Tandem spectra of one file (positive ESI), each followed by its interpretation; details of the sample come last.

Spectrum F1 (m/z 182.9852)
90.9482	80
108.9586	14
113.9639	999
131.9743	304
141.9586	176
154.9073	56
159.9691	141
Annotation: Reads as inorganic or metal-containing ion. (p = 0.80). Observed at 0.5 min.

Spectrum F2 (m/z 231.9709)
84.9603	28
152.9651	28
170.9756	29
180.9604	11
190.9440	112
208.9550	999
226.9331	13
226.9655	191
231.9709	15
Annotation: Reads as inorganic or metal-containing ion. (p = 0.80). Observed at 0.5 min.

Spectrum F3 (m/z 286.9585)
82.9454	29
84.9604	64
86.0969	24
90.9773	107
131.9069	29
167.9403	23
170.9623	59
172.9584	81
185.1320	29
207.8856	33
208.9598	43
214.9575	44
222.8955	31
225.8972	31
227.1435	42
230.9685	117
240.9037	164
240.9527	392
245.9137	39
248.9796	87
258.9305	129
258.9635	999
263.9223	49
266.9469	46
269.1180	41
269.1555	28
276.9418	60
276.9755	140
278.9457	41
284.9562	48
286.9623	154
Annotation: Reads as inorganic or metal-containing ion. (p = 0.80). Observed at 0.5 min.

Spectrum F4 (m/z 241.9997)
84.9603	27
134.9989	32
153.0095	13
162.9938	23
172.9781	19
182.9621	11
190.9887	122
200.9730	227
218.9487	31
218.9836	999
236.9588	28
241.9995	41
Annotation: Reads as inorganic or metal-containing ion. (p = 0.80). Observed at 0.6 min.

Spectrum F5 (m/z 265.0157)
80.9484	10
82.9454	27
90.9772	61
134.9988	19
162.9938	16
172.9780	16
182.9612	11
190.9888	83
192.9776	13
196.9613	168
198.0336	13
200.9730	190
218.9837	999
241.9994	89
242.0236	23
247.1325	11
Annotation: Reads as metal adduct ion. (p = 0.66). Observed at 0.6 min.

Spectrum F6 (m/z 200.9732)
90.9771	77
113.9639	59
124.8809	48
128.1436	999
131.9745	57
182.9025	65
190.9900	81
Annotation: Reads as calcium adduct ion (CaC8H3NO3+). A better scan would help confirm this. (p = 0.91). Observed at 0.6 min.

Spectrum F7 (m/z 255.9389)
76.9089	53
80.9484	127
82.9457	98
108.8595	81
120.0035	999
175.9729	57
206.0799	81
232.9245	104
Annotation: Reads as inorganic or metal-containing ion. A better scan would help confirm this. (p = 0.78). Observed at 0.6 min.

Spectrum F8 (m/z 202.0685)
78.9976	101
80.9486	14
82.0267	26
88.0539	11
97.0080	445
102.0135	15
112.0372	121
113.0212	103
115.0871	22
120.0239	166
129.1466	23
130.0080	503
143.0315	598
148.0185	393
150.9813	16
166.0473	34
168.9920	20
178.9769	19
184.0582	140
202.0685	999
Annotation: Tentatively Glucosamine, NC1C(O)OC(CO)C(O)C1O (C6H13NO5, [M+Na]+). Observed at 0.6 min.

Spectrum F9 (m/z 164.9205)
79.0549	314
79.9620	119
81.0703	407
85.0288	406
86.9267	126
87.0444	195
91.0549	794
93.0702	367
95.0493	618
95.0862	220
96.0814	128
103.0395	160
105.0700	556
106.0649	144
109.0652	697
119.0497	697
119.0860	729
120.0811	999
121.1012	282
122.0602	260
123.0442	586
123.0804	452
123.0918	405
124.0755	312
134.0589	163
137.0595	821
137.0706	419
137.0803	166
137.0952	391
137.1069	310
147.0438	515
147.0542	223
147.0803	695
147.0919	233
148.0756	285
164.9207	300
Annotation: No annotation. Observed at 0.6 min.

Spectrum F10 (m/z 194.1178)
98.0607	5
107.0495	34	C7H7O+ (C4H9NO lost)
121.0887	17
124.0508	7
134.0965	8
135.0441	416	C8H7O2+ (C3H9N lost)
136.1122	6
148.0756	10
148.1120	33	C10H14N+ (CH2O2 lost)
162.0907	8
166.0858	6
176.0704	16
176.1068	95	C11H14NO+ (H2O lost)
176.1408	7
181.0723	7
194.1176	999	precursor
Annotation: Ion C11H16NO2+, likely [M+H]+ of C11H15NO2; structure open. (p = 0.86). Observed at 0.6 min.
Chance of each structure for C11H15NO2 [M+H]+: 0.07 2-phenyl-2-(propylamino)acetic acid, CCCNC(C(=O)O)c1ccccc1; 0.07 2-phenyl-2-(trimethylazaniumyl)acetate, C[N+](C)(C)C(C(=O)[O-])c1ccccc1; 0.86 something else

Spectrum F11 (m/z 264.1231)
134.0965	7	C9H12N+
146.0961	8	C10H12N+
148.1119	6	C10H14N+
160.1121	26	C11H14N+
162.0912	6	C10H12NO+
172.1122	8	C12H14N+ (C2H4O4 lost)
174.0906	6
174.1270	7
176.1068	10	C11H14NO+ (C3H4O3 lost)
178.0865	7	C10H12NO2+ (C4H6O2 lost)
187.0749	11
190.0863	11	C11H12NO2+ (C3H6O2 lost)
190.1225	13	C12H16NO+ (C2H2O3 lost)
196.0965	8	C10H14NO3+ (C4H4O lost)
200.1068	11	C13H14NO+ (CH2O2 + H2O lost)
202.1227	17	C13H16NO+ (CH2O3 lost)
204.1018	15	C12H14NO2+ (C2H4O2 lost)
204.1380	13
218.0816	8	C12H12NO3+ (C2H6O lost)
218.1173	38	C13H16NO2+ (CH2O2 lost)
218.1518	9
220.1319	20
222.1119	9
228.1044	8
228.1413	7
232.1171	7
246.1115	66
246.1502	30
247.1078	10
264.1239	999	precursor
Annotation: The ion is C14H18NO4+. (p = 1.00). Observed at 0.6 min.

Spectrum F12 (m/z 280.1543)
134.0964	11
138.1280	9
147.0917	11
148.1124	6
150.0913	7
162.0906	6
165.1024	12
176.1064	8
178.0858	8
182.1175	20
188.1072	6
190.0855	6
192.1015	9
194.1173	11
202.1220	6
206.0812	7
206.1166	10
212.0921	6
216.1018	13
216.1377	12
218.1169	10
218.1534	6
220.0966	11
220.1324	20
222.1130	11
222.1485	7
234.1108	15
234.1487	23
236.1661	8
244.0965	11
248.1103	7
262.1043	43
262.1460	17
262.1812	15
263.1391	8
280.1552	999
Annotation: Tentative composition C15H22NO4+. Observed at 0.6 min.

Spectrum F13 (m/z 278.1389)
120.0812	6	C8H10N+
124.0761	6	C7H10NO+
126.0915	19	C7H12NO+
134.0964	6	C9H12N+
146.0965	8	C10H12N+
148.1117	6	C10H14N+
160.1116	13	C11H14N+
162.0912	7	C10H12NO+
163.0865	24
172.1105	6
174.0910	7	C11H12NO+
174.1272	8
176.1069	8	C11H14NO+
178.0860	7	C10H12NO2+
188.1073	7	C12H14NO+ (C3H6O3 lost)
190.0857	11
190.1224	7	C12H16NO+ (C3H4O3 lost)
204.1016	12	C12H14NO2+ (C3H6O2 lost)
214.0884	7
214.1229	11	C14H16NO+ (CH2O2 + H2O lost)
216.1021	7	C13H14NO2+ (C2H6O2 lost)
216.1380	20
218.1174	17	C13H16NO2+ (C2H4O2 lost)
220.1326	8
232.0961	14
232.1331	31	C14H18NO2+ (CH2O2 lost)
232.1669	6
234.1101	7
234.1460	18
242.1193	9	C15H16NO2+ (2 H2O lost)
250.1067	7
260.0920	17
260.1294	47	C15H18NO3+ (H2O lost)
260.1653	26
261.1251	13
278.1397	999	precursor
Annotation: Ion C15H20NO4+, likely [M+H]+ of C15H19NO4; structure open. (p = 0.83). Observed at 0.6 min.

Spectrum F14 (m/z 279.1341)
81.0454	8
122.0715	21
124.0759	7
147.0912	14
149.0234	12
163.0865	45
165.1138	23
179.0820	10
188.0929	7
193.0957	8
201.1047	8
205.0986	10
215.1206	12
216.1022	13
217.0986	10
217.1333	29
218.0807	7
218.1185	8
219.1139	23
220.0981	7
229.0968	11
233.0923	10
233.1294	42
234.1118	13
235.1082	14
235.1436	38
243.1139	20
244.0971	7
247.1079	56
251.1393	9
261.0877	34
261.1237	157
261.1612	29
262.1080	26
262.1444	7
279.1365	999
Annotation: Tentative formulas, best first: C14H19N2O4+ (49% of fragment height). The first would be C14H18N2O4 as [M+H]+. Under C14H19N2O4+: fragments: 262.1080 C14H16NO4+, 261.1237 C14H17N2O3+, 251.1393 C13H19N2O3+, 247.1079 C13H15N2O3+, 244.0971 C14H14NO3+, 243.1139 C14H15N2O2+, 235.1082 C12H15N2O3+, 233.1294 C13H17N2O2+, 233.0923 C12H13N2O3+, 220.0981 C12H14NO3+, 219.1139 C12H15N2O2+, 218.1185 C13H16NO2+, 217.1333 C13H17N2O+, 217.0986 C12H13N2O2+, 216.1022 C13H14NO2+, 205.0986 C11H13N2O2+, 188.0929 C8H14NO4+, 179.0820 C9H11N2O2+, 163.0865 C9H11N2O+, 149.0234 C8H5O3+, 147.0912 C9H11N2+, 124.0759 C7H10NO+, 81.0454 C4H5N2+. Neutral losses: NH3 to 262.1080, H2O to 261.1237, CH4O to 247.1079, CH2O2 to 233.1294. Observed at 0.6 min.

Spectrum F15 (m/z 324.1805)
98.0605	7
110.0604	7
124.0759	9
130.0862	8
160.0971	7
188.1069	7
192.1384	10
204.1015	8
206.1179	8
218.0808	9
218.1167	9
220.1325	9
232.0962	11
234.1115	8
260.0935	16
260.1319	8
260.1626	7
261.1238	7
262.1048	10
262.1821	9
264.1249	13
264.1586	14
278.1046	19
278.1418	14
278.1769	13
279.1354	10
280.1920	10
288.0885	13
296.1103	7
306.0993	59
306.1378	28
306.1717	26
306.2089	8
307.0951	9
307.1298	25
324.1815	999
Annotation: The ion is C17H26NO5+. This ion alone may not settle the call. Observed at 0.6 min.

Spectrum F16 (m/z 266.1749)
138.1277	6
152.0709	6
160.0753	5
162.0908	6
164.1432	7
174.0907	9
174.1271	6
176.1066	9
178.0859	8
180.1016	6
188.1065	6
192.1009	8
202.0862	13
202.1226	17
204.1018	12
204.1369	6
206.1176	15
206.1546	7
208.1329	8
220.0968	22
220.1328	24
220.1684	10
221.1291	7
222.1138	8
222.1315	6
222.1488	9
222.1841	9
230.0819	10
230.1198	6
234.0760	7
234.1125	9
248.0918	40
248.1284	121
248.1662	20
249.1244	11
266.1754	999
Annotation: Tentative composition C15H24NO3+. A better scan would help confirm this. Observed at 0.6 min.

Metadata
Source given for the study: environmental samples
Instrument: Q Exactive
Study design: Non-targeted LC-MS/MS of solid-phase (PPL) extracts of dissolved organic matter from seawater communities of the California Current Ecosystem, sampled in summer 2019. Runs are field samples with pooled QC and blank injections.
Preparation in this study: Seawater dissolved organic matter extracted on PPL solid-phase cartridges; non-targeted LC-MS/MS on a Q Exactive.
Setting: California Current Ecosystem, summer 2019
Extract: PPL solid-phase extraction
Material: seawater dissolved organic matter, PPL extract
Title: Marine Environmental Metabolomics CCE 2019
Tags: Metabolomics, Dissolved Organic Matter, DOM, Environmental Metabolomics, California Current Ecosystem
